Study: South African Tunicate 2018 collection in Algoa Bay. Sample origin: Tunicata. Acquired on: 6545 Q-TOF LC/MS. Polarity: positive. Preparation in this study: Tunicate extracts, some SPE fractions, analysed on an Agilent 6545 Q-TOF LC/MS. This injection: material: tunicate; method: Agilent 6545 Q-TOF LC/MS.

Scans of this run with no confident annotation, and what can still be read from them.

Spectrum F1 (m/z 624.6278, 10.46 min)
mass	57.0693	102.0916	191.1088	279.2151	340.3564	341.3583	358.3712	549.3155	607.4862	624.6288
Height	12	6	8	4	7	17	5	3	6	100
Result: Tentative composition C40H82NO3+.

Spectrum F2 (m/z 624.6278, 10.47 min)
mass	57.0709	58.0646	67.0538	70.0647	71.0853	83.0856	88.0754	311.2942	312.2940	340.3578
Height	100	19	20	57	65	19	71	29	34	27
assignment	-	C3H8N+	C5H7+	C4H8N+	C5H11+	C6H11+	C4H10NO+	C20H39O2+	-	C22H46NO+
Result: The ion is C40H82NO3+. Likely class: Fatty Acyls. Estimated probability 0.99.
Ranked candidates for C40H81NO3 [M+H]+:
  2-[2-hydroxyethyl(octadecyl)amino]ethyl octadecanoate, CCCCCCCCCCCCCCCCCCN(CCO)CCOC(=O)CCCCCCCCCCCCCCCCC: 48%
  not listed: 52%

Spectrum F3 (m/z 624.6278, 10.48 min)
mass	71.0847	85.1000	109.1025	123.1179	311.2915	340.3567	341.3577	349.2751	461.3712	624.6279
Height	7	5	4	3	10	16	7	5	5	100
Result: The ion is C40H82NO3+.

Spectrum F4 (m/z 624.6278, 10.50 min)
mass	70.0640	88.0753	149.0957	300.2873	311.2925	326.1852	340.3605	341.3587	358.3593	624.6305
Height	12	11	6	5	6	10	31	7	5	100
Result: The ion is C40H82NO3+. This scan alone may not settle the call.

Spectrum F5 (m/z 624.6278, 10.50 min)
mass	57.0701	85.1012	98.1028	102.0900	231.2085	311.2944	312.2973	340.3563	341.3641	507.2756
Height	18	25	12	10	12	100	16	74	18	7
assignment	C4H9+	C6H13+	-	-	-	C20H39O2+	-	C22H46NO+	-	-
Result: Tentatively 2-[2-hydroxyethyl(octadecyl)amino]ethyl octadecanoate, CCCCCCCCCCCCCCCCCCN(CCO)CCOC(=O)CCCCCCCCCCCCCCCCC or a related isomer (C40H81NO3, [M+H]+). Estimated probability 0.68.
Ranked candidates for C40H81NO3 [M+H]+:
  2-[2-hydroxyethyl(octadecyl)amino]ethyl octadecanoate, CCCCCCCCCCCCCCCCCCN(CCO)CCOC(=O)CCCCCCCCCCCCCCCCC: 68%
  not listed: 32%

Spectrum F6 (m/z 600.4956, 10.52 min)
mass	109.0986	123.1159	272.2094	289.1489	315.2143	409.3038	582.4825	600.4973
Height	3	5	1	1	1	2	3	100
assignment	-	C9H15+	-	-	-	-	C36H65NNaO3+ (loss of H2O)	C36H67NNaO4+ precursor
Result: Tentative composition C36H67NNaO4+. Estimated probability 0.52.

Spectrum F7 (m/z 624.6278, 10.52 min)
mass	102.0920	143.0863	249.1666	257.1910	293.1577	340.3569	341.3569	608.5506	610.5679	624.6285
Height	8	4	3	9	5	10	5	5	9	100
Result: Tentative composition C40H82NO3+.

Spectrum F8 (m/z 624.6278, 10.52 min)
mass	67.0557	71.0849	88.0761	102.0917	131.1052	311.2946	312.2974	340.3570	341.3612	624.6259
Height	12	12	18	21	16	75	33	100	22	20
assignment	-	C5H11+	C4H10NO+	C5H12NO+	-	C20H39O2+	-	C22H46NO+	-	C40H82NO3+ precursor
Result: Tentatively 2-[2-hydroxyethyl(octadecyl)amino]ethyl octadecanoate, CCCCCCCCCCCCCCCCCCN(CCO)CCOC(=O)CCCCCCCCCCCCCCCCC or a related isomer (C40H81NO3, [M+H]+). Estimated probability 0.68.
Ranked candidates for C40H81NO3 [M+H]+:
  2-[2-hydroxyethyl(octadecyl)amino]ethyl octadecanoate, CCCCCCCCCCCCCCCCCCN(CCO)CCOC(=O)CCCCCCCCCCCCCCCCC: 68%
  not listed: 32%

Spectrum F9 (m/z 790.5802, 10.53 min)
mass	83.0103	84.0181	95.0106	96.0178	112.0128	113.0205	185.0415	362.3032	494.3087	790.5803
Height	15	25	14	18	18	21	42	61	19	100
assignment	C2H4NaO2+	-	C3H4NaO2+	-	-	C3H6NaO3+	C6H10NaO5+	-	-	C44H81NNaO9+ precursor
Result: Probably HexCer 38:3;O3, C44H81NO9, as [M+Na]+. Estimated probability 0.73.

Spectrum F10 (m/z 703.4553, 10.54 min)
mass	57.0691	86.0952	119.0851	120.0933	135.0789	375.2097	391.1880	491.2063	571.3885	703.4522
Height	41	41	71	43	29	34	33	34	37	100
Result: Fragments with one fitting formula: 119.0851 C9H11+, 57.0691 C4H9+.

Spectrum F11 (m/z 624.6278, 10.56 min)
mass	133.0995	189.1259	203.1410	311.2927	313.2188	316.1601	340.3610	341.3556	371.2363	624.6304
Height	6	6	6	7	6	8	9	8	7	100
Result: The ion is C40H82NO3+. This scan alone may not settle the call.

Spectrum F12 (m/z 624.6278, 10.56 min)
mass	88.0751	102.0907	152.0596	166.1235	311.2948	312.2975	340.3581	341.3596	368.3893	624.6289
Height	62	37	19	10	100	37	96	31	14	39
assignment	C4H10NO+	C5H12NO+	-	C10H16NO+	C20H39O2+	-	C22H46NO+	-	C24H50NO+	C40H82NO3+ precursor
Result: Tentatively 2-[2-hydroxyethyl(octadecyl)amino]ethyl octadecanoate, CCCCCCCCCCCCCCCCCCN(CCO)CCOC(=O)CCCCCCCCCCCCCCCCC or a related isomer (C40H81NO3, [M+H]+). Estimated probability 0.67.
Ranked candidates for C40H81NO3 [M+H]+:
  2-[2-hydroxyethyl(octadecyl)amino]ethyl octadecanoate, CCCCCCCCCCCCCCCCCCN(CCO)CCOC(=O)CCCCCCCCCCCCCCCCC: 67%
  not listed: 33%

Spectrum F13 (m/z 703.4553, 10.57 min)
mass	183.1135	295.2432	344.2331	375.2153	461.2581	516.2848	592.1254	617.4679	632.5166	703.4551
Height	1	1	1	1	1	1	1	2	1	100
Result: Tentative composition C42H64NaO7+. This scan alone may not settle the call.

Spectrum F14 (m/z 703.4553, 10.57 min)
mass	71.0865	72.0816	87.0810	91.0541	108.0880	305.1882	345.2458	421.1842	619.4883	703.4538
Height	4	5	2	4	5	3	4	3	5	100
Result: Tentative composition C42H64NaO7+. This scan alone may not settle the call.

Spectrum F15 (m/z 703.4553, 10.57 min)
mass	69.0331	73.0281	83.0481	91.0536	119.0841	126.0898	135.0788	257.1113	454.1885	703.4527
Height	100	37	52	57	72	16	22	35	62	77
assignment	C4H5O+	C3H5O2+	C5H7O+	C7H7+	-	-	C7H12NaO+	-	-	C42H64NaO7+ precursor
Result: Likely formula C42H64O7 ([M+Na]+, ion C42H64NaO7+). This scan alone may not settle the call. Estimated probability 0.77.
Ranked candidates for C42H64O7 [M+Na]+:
  CCCCCCCCCCCCCCCCCC(=O)OCC(O)C1OC(c2ccc(C)c(C)c2)OC2COC(c3ccc(C)c(C)c3)OC21: 35%
  not listed: 65%

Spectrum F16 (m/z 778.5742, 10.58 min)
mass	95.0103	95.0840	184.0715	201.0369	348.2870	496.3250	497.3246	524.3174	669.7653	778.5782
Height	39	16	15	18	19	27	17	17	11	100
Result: Tentative composition C45H81NO7P+.

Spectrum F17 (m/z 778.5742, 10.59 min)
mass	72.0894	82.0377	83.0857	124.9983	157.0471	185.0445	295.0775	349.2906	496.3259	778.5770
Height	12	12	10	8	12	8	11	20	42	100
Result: Tentative composition C45H81NO7P+.

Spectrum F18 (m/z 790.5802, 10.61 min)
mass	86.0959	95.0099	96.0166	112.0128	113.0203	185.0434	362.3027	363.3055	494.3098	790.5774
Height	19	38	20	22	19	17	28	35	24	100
assignment	C5H12N+	C3H4NaO2+	-	-	C3H6NaO3+	C8H9O5+	C21H41NNaO2+	C27H39+	-	C44H81NNaO9+ precursor
Result: A weak lead: HexCer 38:3;O3, C44H81NO9, [M+Na]+. This scan alone may not settle the call. Estimated probability 0.70.

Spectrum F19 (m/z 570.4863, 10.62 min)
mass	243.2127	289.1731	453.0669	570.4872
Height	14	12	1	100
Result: The ion is C35H65NNaO3+. This ion alone may not settle the call.

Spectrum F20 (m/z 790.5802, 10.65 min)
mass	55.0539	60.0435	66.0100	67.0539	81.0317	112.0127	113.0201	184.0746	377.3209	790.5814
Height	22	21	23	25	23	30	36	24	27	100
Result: Fragments with one fitting formula: 67.0539 C5H7+, 60.0435 C2H6NO+, 55.0539 C4H7+.

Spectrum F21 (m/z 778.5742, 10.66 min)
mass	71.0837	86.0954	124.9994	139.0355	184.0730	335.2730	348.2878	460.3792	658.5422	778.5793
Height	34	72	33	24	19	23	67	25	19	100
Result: No confident match or formula.

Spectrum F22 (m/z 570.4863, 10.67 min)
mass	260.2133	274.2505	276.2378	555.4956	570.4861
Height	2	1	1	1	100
assignment	C18H28O+•	C17H33NNa+	-	-	C35H65NNaO3+ precursor
Result: Tentative composition C35H65NNaO3+. This ion alone may not settle the call. Estimated probability 0.72.

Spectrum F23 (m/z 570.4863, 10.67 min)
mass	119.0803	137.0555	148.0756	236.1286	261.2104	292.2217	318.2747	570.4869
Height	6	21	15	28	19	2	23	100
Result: Tentative composition C35H65NNaO3+. This ion alone may not settle the call.

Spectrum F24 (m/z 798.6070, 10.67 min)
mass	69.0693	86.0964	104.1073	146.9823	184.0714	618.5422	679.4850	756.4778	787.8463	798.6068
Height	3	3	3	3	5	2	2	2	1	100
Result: Mass differences fit C6H12O6 to 618.5422. Fragments with one fitting formula: 104.1073 C5H14NO+, 86.0964 C5H12N+, 69.0693 C5H9+.

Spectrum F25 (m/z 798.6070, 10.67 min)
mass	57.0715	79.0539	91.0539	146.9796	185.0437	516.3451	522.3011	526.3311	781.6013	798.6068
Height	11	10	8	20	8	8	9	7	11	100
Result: Fragments with one fitting formula: 91.0539 C7H7+, 79.0539 C6H7+.

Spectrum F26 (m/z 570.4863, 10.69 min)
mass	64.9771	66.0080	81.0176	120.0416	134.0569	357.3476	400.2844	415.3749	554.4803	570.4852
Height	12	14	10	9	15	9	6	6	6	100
assignment	-	-	-	C5H7NNaO+	C6H9NNaO+	-	-	-	-	C35H65NNaO3+ precursor
Result: Tentative composition C35H65NNaO3+. This ion alone may not settle the call. Estimated probability 0.71.

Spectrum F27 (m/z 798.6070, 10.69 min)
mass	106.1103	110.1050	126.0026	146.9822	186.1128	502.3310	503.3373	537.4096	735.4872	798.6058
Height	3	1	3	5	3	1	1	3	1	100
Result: No annotation.

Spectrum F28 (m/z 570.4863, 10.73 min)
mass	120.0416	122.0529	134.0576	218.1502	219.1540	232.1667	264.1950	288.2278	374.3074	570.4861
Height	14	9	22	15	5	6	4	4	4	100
assignment	C5H7NNaO+	-	C6H9NNaO+	C12H21NNaO+	-	C13H23NNaO+	C16H26NO2+	-	-	C35H65NNaO3+ precursor
Result: Tentative composition C35H65NNaO3+. This ion alone may not settle the call. Estimated probability 0.71.

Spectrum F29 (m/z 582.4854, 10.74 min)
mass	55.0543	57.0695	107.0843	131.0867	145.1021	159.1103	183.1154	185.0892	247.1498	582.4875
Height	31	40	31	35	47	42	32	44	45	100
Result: Fragments with one fitting formula: 57.0695 C4H9+, 55.0543 C4H7+.

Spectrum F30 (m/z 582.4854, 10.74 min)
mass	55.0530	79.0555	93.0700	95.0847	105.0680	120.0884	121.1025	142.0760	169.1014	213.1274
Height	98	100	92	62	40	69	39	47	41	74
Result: Fragments with one fitting formula: 169.1014 C13H13+, 95.0847 C7H11+, 93.0700 C7H9+.
